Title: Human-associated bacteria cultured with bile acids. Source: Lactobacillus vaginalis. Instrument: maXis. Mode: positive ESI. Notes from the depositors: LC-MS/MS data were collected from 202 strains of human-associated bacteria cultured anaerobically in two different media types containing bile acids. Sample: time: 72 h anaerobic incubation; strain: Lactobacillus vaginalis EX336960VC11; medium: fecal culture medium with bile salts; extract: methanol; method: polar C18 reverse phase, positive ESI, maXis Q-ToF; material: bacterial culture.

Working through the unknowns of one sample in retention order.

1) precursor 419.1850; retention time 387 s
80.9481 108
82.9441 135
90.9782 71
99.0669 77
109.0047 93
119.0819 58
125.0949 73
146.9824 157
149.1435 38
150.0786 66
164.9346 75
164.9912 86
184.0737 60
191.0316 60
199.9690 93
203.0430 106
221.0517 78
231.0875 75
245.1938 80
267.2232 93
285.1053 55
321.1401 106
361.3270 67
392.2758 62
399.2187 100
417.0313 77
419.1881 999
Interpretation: By mass alone: 119.0819 C4H11N2O2+, 99.0669 C3H7N4+. No confident formula. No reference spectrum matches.

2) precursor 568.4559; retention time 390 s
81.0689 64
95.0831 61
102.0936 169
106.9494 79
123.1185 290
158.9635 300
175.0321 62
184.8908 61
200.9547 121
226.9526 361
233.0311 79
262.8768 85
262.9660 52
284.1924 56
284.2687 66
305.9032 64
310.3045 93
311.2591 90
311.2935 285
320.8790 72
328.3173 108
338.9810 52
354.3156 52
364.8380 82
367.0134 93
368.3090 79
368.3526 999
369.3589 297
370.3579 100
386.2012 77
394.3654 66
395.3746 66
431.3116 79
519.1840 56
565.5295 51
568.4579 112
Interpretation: Best ion formula, uncertain: C33H62NO6+. This scan alone may not settle the call.

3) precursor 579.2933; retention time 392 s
128.9548 87
224.8846 73
224.9597 73
242.8469 82
244.0341 55
252.8787 80
262.8757 75
269.1917 75
270.8174 59
300.8536 87
300.9189 66
301.1413 999 C16H22NaO4+
302.1416 144
308.8865 75
310.8421 91
327.2857 166
342.1627 64
390.1803 73
411.1040 73 C20H20NaO8+
422.8160 94
515.1891 75
515.2991 82
519.4138 80
523.5184 78
525.0560 91
577.3586 87
Interpretation: Best ion formula, uncertain: C32H44NaO8+. (p = 0.78)

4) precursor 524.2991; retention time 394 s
86.0968 82 C5H12N+
87.1010 50
93.0689 61
95.0878 60
97.1024 112
104.1072 568 C5H14NO+
105.1106 112
125.0011 163
140.0645 52
146.9077 52
155.0115 100 C3H8O5P+
158.9629 54
167.9971 51
173.0236 50
184.0735 999 C5H15NO4P+
185.0787 82
186.0173 114 C3H9NO6P+
186.0780 55
198.1242 68
219.2078 54
225.0364 57
226.2363 57
253.8759 55
254.0475 54
265.2553 74
266.2526 55
275.1269 58 C9H24O7P+
339.2897 692 C21H39O3+
340.2863 95 C20H38NO3+
352.2840 93 C21H38NO3+
435.2210 66
439.2197 77
455.2789 55 C21H44O8P+
476.3478 57
490.2590 51 C23H41NO8P+
521.2990 60
Interpretation: C24H47NO9P+; most likely C24H46NO9P as [M+H]+. No structure assigned. Likely class: Glycerophospholipids. (p = 0.81)

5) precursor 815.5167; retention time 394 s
99.0818 117
104.1074 146 C5H14NO+
131.9982 117
146.9789 108
158.9640 150
184.0735 999 C5H15NO4P+
185.0753 136
200.9549 246
216.9270 70
226.9520 140
310.9389 98
345.2317 85
352.8026 106
360.0085 72
377.2391 68
389.2493 95 C27H33O2+
404.9341 70
407.7678 74
411.1223 97
452.8767 81
458.8328 83
462.8830 144
474.7226 64
477.1812 70
479.1839 68
482.2856 72
485.1985 74
546.3384 66
560.3193 110 C24H51NO11P+
629.6296 85
658.0494 66
678.9196 83
729.0469 87
736.7908 74
813.8205 83
815.5190 290 C42H76N2O11P+ precursor
Interpretation: Best ion formula, uncertain: C42H76N2O11P+. (p = 0.54)

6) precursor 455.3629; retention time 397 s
81.0734 48
95.0894 47
123.0889 56
130.0672 214
142.0738 47
144.0806 292 C10H10N+
146.0636 134
147.1212 49
168.0793 432
169.0854 78
170.0982 62
181.0889 48
182.0993 168
183.0997 80
184.1129 115 C13H14N+
188.0744 75
196.0769 87 C13H10NO+
197.1201 53
200.1047 56
210.0874 113
212.8384 59
214.0873 113 C13H12NO2+
228.1009 93
252.8754 93
282.2755 161
372.1618 61
378.3150 264 C27H40N+
379.3145 67
382.3489 452 C27H44N+
383.3476 182
392.3321 221 C28H42N+
395.3573 50
437.8472 55
438.3363 999 C29H44NO2+
439.3374 185
440.3467 57
Interpretation: Best ion formula, uncertain: C29H47N2O2+. This scan alone may not settle the call. (p = 0.78)

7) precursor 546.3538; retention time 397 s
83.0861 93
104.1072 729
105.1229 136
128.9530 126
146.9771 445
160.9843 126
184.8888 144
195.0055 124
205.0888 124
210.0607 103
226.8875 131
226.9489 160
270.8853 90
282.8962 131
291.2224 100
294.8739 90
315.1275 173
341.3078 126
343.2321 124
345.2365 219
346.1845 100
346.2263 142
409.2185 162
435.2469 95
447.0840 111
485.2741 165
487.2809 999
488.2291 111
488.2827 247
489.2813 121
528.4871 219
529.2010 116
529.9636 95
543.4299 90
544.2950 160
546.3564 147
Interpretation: Likely the lipid LPC 18:0 (C26H54NO7P, [M+Na]+).

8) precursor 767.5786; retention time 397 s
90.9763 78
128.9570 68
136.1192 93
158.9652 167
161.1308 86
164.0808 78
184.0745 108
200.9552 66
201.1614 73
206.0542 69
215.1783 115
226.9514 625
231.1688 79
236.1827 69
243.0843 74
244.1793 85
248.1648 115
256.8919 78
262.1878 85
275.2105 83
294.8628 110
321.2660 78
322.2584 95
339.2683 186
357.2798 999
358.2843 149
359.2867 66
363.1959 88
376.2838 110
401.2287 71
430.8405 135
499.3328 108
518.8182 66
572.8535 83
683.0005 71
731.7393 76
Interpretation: Ion formula C48H79O7+; adduct and structure open. This scan alone may not settle the call.

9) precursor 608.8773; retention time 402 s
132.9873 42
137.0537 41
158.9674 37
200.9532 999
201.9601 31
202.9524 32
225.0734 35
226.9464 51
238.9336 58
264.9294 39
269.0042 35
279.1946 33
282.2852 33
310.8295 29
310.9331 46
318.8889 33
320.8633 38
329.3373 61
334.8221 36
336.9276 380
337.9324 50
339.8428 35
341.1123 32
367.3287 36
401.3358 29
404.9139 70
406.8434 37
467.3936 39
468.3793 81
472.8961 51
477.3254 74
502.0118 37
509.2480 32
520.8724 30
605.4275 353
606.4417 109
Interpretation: Probably not a sample metabolite as such: salt cluster ion, C7H9N2O18Na7K+. This scan alone may not settle the call. (p = 0.78)

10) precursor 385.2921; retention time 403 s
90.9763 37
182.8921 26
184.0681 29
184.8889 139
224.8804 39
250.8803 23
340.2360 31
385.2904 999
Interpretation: Likely siloxane background ion. This scan alone may not settle the call. (p = 0.85)

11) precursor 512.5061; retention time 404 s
80.9455 34
88.0736 37
90.9763 55
92.9804 23
128.9544 26
140.0664 28
149.1414 33
182.1153 23
184.8918 46
189.0898 33
212.2412 36
228.2350 106
229.2345 23
243.0260 23
256.2643 999 C16H34NO+
257.2669 325
258.2680 34
274.2777 37
275.2786 28
283.2640 740 C18H35O2+
284.2300 30
284.2680 197
286.2722 36
310.8318 32
311.2911 22
312.2947 32
333.2776 41
345.2420 28
360.8020 25
382.3181 37
389.3250 21
391.0939 36
445.2878 22
497.2913 31
509.5509 25
512.5056 321 C32H66NO3+ precursor
Interpretation: Ion formula C32H66NO3+; adduct and structure open. This scan alone may not settle the call. (p = 0.93)

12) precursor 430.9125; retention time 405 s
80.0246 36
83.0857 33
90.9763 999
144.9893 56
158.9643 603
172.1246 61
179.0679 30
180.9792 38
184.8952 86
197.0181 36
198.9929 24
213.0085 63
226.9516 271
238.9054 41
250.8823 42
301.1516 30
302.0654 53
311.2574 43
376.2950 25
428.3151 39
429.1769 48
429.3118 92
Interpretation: Probably not a sample metabolite as such: salt cluster ion, C6H6O12Na7+. (p = 0.84)

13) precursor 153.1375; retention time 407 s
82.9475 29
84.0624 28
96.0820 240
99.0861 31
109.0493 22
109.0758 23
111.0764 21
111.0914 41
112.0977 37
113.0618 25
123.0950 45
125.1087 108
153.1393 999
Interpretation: Precursor loses C3H6 to 111.0914. By mass alone: 111.0914 C6H11N2+, 109.0758 C6H9N2+. No confident formula. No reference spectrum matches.

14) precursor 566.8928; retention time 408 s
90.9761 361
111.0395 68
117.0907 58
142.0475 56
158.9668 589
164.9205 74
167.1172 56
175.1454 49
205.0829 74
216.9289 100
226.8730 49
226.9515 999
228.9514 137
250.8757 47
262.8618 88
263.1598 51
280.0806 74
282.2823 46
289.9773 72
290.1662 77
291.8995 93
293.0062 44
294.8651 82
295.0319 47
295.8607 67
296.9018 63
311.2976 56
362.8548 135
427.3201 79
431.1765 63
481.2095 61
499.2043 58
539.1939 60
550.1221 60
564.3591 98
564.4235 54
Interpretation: Likely inorganic or metal-containing ion. This scan alone may not settle the call. (p = 0.77)

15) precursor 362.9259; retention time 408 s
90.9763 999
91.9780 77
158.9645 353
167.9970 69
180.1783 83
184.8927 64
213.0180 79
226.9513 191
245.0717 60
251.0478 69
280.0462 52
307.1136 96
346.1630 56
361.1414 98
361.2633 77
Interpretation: Likely inorganic or metal-containing ion. (p = 0.80)

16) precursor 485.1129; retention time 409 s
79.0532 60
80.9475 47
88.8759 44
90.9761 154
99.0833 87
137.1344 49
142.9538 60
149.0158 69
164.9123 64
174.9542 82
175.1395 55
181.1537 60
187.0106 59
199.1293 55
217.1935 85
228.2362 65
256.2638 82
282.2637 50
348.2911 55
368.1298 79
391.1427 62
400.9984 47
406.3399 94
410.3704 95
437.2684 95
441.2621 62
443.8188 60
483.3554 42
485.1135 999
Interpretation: Best ion formula, uncertain: C23H21F3N2NaO3S+. This ion alone may not settle the call.
